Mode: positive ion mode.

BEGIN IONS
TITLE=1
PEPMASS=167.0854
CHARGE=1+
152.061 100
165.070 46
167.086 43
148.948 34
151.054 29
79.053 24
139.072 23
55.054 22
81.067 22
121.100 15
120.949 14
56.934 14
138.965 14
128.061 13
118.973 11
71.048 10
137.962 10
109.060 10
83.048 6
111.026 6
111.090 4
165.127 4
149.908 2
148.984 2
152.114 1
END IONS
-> Tentative composition C13H11+. RT 1264 s.

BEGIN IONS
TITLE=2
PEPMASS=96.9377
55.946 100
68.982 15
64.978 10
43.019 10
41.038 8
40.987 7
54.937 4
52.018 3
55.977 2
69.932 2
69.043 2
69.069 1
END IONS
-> Likely inorganic or metal-containing ion. (p = 0.80). RT 1280 s.

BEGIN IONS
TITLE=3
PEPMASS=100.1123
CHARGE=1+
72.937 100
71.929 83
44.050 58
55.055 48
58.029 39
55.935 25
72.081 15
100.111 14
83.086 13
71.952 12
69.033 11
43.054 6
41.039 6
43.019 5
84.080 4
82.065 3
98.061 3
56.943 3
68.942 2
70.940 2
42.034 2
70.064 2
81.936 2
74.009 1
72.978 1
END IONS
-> Ion C6H14N+, likely [M+H]+ of C6H13N; structure open. Some main peaks are unassigned, so the spectrum may be mixed. RT 1272 s.

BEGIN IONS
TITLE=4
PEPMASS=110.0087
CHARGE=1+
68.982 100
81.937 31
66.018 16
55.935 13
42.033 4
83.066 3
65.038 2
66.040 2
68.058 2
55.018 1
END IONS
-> Likely inorganic or metal-containing ion. (p = 0.80). RT 1287 s.

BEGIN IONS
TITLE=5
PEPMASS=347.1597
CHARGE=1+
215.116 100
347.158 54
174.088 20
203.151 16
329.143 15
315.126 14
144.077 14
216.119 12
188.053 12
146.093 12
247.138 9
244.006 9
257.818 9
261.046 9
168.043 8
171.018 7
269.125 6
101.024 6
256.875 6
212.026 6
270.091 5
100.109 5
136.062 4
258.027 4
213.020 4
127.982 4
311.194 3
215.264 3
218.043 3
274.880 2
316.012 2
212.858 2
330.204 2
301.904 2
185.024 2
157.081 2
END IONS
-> Ion C18H23N2O5+, likely [M+H]+ of C18H22N2O5; structure open. A better scan would help confirm this. (p = 0.84). RT 1243 s.
Peak assignments: 347.158 C18H23N2O5+ precursor | 215.116 C13H15N2O+ | 101.024 C4H5O3+

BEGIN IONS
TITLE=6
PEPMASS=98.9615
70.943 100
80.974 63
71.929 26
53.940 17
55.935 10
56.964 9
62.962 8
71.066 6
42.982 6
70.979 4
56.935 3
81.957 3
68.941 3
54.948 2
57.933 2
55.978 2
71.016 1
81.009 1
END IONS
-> Likely inorganic or metal-containing ion. (p = 0.80). RT 1262 s.

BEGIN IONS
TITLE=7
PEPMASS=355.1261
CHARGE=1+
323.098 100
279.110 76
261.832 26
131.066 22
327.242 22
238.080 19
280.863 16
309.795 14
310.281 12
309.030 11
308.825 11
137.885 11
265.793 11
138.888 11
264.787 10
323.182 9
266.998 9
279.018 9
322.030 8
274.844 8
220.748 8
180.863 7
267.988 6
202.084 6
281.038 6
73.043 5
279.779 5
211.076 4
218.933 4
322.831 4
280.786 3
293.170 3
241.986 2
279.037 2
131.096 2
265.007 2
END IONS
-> Ion C17H20N2NaO5+, likely [M+Na]+ of C17H20N2O5; structure open. Another ion of the same compound would help confirm this. (p = 0.89). RT 1239 s.
Peak assignments: 323.098 C16H16N2NaO4+ (CH4O lost) | 279.110 C15H16N2NaO2+ (C2H4O3 lost) | 211.076 C14H11O2+ | 202.084 C10H13NNaO2+

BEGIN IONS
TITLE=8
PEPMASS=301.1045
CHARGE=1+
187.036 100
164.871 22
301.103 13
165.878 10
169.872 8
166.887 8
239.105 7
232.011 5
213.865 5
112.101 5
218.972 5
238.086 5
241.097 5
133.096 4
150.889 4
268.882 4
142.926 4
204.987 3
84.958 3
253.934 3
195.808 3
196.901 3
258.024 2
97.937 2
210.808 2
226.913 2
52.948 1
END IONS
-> Tentative composition C15H18NaO5+. (p = 0.54). RT 1259 s.
Peak assignments: 301.103 C15H18NaO5+ precursor | 239.105 C14H16NaO2+ (CH2O3 lost) | 187.036 C9H8NaO3+

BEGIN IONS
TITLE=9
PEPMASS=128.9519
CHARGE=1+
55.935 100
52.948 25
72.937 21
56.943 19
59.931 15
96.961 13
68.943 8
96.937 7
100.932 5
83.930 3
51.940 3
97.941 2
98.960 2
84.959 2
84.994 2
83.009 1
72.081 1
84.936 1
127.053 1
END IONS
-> Likely inorganic or metal-containing ion. (p = 0.80). RT 1249 s.

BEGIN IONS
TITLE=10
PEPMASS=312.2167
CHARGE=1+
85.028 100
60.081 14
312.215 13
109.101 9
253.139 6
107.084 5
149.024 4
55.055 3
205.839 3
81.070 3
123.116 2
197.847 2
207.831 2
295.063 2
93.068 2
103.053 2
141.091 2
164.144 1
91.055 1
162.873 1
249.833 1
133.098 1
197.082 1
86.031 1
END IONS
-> Tentative composition C17H30NO4+. (p = 0.63). RT 1268 s.
Peak assignments: 312.215 C17H30NO4+ precursor | 109.101 C8H13+ | 107.084 C8H11+ | 85.028 C4H5O2+ | 60.081 C3H10N+

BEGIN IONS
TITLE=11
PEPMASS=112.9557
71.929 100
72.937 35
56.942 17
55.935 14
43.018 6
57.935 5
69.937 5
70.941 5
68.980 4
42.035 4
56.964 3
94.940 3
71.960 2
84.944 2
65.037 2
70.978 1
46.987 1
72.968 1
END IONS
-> Likely inorganic or metal-containing ion. (p = 0.80). RT 1263 s.

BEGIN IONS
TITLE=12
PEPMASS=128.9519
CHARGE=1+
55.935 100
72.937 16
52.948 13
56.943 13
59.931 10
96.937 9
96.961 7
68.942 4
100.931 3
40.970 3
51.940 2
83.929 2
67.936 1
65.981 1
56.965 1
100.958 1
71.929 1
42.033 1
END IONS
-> Likely inorganic or metal-containing ion. (p = 0.80). RT 1282 s.

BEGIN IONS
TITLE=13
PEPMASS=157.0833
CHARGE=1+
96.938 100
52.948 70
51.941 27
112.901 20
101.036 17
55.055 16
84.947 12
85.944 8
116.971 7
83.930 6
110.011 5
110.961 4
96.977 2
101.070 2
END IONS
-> Likely inorganic or metal-containing ion. (p = 0.80). RT 1276 s.

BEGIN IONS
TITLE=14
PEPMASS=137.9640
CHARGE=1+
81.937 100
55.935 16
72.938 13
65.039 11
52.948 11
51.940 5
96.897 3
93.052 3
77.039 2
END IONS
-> Likely inorganic or metal-containing ion. (p = 0.80). RT 1270 s.

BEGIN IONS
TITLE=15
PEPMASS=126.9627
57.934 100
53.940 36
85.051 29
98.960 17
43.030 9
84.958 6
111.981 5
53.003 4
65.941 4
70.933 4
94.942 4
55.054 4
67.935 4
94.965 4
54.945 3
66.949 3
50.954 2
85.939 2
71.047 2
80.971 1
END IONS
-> Likely inorganic or metal-containing ion. (p = 0.80). RT 1269 s.

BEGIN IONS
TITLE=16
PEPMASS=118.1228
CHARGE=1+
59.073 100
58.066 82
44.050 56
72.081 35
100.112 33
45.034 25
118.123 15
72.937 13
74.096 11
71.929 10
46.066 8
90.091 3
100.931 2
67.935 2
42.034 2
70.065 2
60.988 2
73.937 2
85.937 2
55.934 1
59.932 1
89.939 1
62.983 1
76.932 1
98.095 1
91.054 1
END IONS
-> [M+H]+ of C6H15NO, probably N,N-Diethylethanolamine, CCN(CC)CCO. Class: Organonitrogen compounds. (p = 0.80). RT 1250 s.
Candidates for C6H15NO [M+H]+, with the chance of each: N,N-Diethylethanolamine, CCN(CC)CCO: 80% | not listed: 20%
Peak assignments: 118.123 C6H16NO+ precursor | 100.112 C6H14N+ (H2O lost) | 74.096 C4H12N+ (C2H4O lost) | 72.081 C4H10N+ (C2H6O lost) | 58.066 C3H8N+ (C3H8O lost) | 46.066 C2H8N+ (C4H8O lost) | 45.034 C2H5O+ (C4H11N lost) | 44.050 C2H6N+ (C4H10O lost)

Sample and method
Source: Homo sapiens
Mass spectrometer: 6545 Q-TOF LC/MS
Study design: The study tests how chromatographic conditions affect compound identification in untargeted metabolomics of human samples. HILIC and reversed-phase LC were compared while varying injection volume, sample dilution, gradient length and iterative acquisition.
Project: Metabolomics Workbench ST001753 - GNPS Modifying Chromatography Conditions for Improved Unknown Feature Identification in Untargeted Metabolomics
Keywords: GNPS
